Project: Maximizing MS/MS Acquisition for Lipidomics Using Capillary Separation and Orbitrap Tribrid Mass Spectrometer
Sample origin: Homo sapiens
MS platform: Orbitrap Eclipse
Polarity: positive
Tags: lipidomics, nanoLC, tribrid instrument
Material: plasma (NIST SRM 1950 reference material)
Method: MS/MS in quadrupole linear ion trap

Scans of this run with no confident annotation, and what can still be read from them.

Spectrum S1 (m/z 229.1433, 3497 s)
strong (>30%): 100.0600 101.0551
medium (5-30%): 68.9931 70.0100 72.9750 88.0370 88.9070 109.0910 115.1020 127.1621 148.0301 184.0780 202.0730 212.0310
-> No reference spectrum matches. No confident formula.

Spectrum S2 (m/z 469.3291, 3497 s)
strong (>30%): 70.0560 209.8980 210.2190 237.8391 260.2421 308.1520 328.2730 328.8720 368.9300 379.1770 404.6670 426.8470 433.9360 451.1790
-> Ion formula probably C28H46NaO4+. Another ion of the same compound would help confirm this. Some main peaks are unassigned, so the spectrum may be mixed.

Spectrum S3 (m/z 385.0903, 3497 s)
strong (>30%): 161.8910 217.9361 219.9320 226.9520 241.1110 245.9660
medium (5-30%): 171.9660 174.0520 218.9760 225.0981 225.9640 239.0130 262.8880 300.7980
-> Reads as siloxane background ion. A better scan would help confirm this.

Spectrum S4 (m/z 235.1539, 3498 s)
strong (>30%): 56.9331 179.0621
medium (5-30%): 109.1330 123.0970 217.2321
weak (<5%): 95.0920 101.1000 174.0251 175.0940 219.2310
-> Composition C11H23O5+; not identified further. A better scan would help confirm this.

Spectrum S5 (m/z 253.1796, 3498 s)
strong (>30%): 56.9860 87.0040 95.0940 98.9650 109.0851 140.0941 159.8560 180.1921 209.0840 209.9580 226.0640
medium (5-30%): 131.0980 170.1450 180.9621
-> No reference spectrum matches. No confident formula.

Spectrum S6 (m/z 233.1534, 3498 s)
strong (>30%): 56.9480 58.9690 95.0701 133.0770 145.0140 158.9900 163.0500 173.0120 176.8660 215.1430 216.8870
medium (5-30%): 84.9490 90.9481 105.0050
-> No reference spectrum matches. No confident formula. Mass differences fit H2O to 215.1430.

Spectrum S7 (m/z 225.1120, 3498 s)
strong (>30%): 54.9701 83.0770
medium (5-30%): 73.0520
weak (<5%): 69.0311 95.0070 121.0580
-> Composition C12H17O4+; not identified further. A better scan would help confirm this. Some main peaks are unassigned, so the spectrum may be mixed.

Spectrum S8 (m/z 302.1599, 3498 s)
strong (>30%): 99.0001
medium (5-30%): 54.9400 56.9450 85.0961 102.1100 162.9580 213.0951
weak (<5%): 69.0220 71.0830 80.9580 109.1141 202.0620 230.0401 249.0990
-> Composition C14H24NO6+; not identified further. A better scan would help confirm this. Some main peaks are unassigned, so the spectrum may be mixed.

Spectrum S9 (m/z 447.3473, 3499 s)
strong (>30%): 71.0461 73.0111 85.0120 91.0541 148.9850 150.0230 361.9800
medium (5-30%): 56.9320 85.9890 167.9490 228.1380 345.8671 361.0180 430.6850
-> Ion formula probably C28H47O4+. Some main peaks are unassigned, so the spectrum may be mixed.

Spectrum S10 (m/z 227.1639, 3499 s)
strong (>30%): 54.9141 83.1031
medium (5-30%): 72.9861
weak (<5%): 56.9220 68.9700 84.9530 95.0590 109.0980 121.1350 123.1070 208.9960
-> Composition C13H23O3+; not identified further. A better scan would help confirm this. Some main peaks are unassigned, so the spectrum may be mixed.

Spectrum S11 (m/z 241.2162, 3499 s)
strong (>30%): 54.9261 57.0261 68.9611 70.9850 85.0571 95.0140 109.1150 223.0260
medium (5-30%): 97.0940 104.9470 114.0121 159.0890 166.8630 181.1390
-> Ion formula probably C15H29O2+. Some main peaks are unassigned, so the spectrum may be mixed.

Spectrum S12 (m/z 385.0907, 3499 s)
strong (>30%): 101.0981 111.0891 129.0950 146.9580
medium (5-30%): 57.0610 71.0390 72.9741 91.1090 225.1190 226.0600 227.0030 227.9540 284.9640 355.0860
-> Reads as siloxane background ion. A better scan would help confirm this.

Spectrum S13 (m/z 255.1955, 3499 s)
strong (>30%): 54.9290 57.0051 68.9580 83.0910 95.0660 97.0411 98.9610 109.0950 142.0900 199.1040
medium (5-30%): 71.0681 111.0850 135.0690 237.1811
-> Ion formula probably C15H27O3+. Some main peaks are unassigned, so the spectrum may be mixed.

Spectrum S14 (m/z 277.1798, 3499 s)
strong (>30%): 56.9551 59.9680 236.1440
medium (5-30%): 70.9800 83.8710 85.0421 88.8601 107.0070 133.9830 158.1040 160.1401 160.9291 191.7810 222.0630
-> Ion formula probably C17H25O3+. Another ion of the same compound would help confirm this. Some main peaks are unassigned, so the spectrum may be mixed.

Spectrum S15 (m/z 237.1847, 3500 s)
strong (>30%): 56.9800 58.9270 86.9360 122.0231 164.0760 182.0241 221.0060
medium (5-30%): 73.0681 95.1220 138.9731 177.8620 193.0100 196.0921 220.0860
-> Ion formula probably C15H25O2+. Some main peaks are unassigned, so the spectrum may be mixed.
